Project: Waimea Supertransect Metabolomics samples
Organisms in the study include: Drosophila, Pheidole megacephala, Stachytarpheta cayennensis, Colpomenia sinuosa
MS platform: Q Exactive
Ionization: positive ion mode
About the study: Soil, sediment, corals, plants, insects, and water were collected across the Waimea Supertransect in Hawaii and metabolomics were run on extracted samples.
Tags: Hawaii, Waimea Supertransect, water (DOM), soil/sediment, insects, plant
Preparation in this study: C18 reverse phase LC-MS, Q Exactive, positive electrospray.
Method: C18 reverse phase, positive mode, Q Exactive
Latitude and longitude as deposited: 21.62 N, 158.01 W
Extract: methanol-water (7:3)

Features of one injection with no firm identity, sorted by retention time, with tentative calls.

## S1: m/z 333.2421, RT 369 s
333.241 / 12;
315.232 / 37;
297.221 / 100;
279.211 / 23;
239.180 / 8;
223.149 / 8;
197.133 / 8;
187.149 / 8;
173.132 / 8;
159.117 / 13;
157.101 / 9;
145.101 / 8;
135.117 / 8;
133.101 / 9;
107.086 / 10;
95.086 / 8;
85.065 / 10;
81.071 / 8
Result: Tentatively Alfaxalone, CC(=O)C1CCC2C3CCC4CC(O)CCC4(C)C3C(=O)CC12C or a related isomer (C21H32O3, [M+H]+). Class: Steroids and steroid derivatives. Confidence 0.68.
Possible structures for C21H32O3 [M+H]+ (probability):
Alfaxalone, CC(=O)C1CCC2C3CCC4CC(O)CCC4(C)C3C(=O)CC12C 0.45
CC(=O)C1CCC2C3CCC4CC(O)CCC4(C)C3C3OC3C12C 0.07
CC(=O)C1CCC2C3CCC4CC(O)CCC4(C)C34OC4CC12C 0.05
CC1OC2C(=O)C3C(CCC4CC(O)CCC43C)C3CCC1C23C 0.05
CC(=O)C1CCC2C3CCC4CCC(O)CC4(C)C3C(=O)CC12C 0.05
something else 0.33
Peak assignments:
m/z 333.241 precursor
m/z 315.232 C21H31O2+ loss of H2O
m/z 297.221 C21H29O+ loss of 2 H2O
m/z 279.211 C21H27+ loss of 3 H2O
m/z 239.180 C18H23+ loss of C3H10O3
m/z 187.149 C14H19+
m/z 173.132 C13H17+
m/z 159.117 C12H15+
m/z 157.101 C12H13+
m/z 145.101 C11H13+
m/z 135.117 C10H15+
m/z 133.101 C10H13+
m/z 107.086 C8H11+
m/z 95.086 C7H11+
m/z 85.065 C5H9O+
m/z 81.071 C6H9+

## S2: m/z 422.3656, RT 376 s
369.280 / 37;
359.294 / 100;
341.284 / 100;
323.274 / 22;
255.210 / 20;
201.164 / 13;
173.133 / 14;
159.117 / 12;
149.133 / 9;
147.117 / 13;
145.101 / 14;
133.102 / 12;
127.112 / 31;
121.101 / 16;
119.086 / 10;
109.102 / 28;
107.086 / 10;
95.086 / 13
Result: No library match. No confident formula. Low-mass fragments fit 173.133 C13H17+, 159.117 C12H15+, 149.133 C11H17+, 147.117 C11H15+, 145.101 C11H13+, 133.102 C10H13+, 119.086 C9H11+, 109.102 C8H13+, 107.086 C8H11+, 95.086 C7H11+.

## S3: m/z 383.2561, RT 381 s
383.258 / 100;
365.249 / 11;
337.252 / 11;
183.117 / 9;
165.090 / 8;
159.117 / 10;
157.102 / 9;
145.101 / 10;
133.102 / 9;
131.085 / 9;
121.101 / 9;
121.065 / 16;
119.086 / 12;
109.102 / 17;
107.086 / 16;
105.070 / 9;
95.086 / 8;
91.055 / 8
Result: Ion formula probably C23H36NaO3+. Confidence 0.84.
Possible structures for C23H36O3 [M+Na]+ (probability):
Drostanolone propionate, CCC(=O)OC1CCC2C3CCC4CC(=O)C(C)CC4(C)C3CCC12C 0.25
something else 0.75
Peak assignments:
m/z 383.258 precursor
m/z 337.252 C22H34NaO+ loss of CH2O2
m/z 183.117 C14H15+
m/z 165.090 C10H13O2+
m/z 159.117 C12H15+
m/z 157.102 C12H13+
m/z 145.101 C11H13+
m/z 133.102 C10H13+
m/z 131.085 C10H11+
m/z 121.065 C8H9O+
m/z 119.086 C9H11+
m/z 109.102 C8H13+
m/z 107.086 C8H11+
m/z 105.070 C8H9+
m/z 95.086 C7H11+
m/z 91.055 C7H7+

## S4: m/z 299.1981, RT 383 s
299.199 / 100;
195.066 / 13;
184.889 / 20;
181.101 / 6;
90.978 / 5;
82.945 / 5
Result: Ion formula probably C18H28NaO2+.

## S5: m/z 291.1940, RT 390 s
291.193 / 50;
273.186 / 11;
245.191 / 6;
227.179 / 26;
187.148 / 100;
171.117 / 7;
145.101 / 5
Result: Ion formula probably C18H27O3+. A better scan would help confirm this. Confidence 0.82.
Peak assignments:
m/z 291.193 precursor
m/z 273.186 C18H25O2+ loss of H2O
m/z 245.191 C17H25O+ loss of CH2O2
m/z 227.179 C17H23+ loss of CH2O2 + H2O
m/z 187.148 C14H19+
m/z 171.117 C13H15+
m/z 145.101 C11H13+

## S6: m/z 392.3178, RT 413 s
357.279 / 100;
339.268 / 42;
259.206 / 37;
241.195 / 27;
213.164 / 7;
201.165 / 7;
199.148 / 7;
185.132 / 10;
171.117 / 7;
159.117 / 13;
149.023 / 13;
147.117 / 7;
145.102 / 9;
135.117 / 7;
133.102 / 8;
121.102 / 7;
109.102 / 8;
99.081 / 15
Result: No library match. Ranked ion formulas (unconfirmed): C24H42NO3+ (score 0.59, explains 93%). Top candidate: [M+H]+ of C24H41NO3. Under C24H42NO3+: fragment formulas: 357.279 C24H37O2+, 339.268 C24H35O+, 259.206 C18H27O+, 213.164 C16H21+, 201.165 C15H21+, 199.148 C15H19+, 185.132 C14H17+, 171.117 C13H15+, 159.117 C12H15+, 149.023 C8H5O3+, 147.117 C11H15+, 145.102 C11H13+, 135.117 C10H15+, 133.102 C10H13+, 109.102 C8H13+, 99.081 C6H11O+.

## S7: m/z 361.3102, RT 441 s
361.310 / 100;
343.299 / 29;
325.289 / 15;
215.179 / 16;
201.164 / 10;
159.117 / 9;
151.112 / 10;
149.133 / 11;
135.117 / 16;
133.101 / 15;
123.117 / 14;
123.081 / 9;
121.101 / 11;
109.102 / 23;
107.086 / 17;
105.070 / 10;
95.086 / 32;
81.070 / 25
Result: A weak lead: FA 24:3;O, C24H42O3, [M+H-H2O]+. Confidence 0.55.
Peak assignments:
m/z 361.310 precursor
m/z 343.299 C24H39O+ loss of H2O
m/z 325.289 C24H37+ loss of 2 H2O
m/z 215.179 C16H23+
m/z 201.164 C15H21+
m/z 159.117 C12H15+
m/z 151.112 C10H15O+
m/z 149.133 C11H17+
m/z 135.117 C10H15+
m/z 133.101 C10H13+
m/z 123.117 C9H15+
m/z 123.081 C8H11O+
m/z 109.102 C8H13+
m/z 107.086 C8H11+
m/z 105.070 C8H9+
m/z 95.086 C7H11+
m/z 81.070 C6H9+

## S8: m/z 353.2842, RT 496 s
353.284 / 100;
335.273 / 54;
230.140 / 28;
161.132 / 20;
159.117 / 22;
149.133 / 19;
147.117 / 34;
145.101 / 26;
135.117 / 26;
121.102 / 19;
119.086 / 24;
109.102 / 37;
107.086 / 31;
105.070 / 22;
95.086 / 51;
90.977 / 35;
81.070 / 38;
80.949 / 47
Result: Ion formula probably C25H37O+. Confidence 0.80.
Peak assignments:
m/z 353.284 precursor
m/z 335.273 C25H35+ loss of H2O
m/z 161.132 C12H17+
m/z 159.117 C12H15+
m/z 149.133 C11H17+
m/z 147.117 C11H15+
m/z 145.101 C11H13+
m/z 135.117 C10H15+
m/z 119.086 C9H11+
m/z 109.102 C8H13+
m/z 107.086 C8H11+
m/z 105.070 C8H9+
m/z 95.086 C7H11+
m/z 81.070 C6H9+

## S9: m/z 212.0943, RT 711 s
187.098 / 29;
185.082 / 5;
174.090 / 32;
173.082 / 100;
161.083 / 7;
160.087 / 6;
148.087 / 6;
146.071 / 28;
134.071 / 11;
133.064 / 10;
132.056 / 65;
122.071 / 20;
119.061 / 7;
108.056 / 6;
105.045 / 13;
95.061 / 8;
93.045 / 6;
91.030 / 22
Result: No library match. No confident formula. Low-mass fragments fit 148.087 C8H10N3+, 134.071 C7H8N3+, 132.056 C7H6N3+, 122.071 C6H8N3+, 119.061 C7H7N2+, 105.045 C6H5N2+, 95.061 C5H7N2+, 93.045 C5H5N2+, 91.030 C5H3N2+.
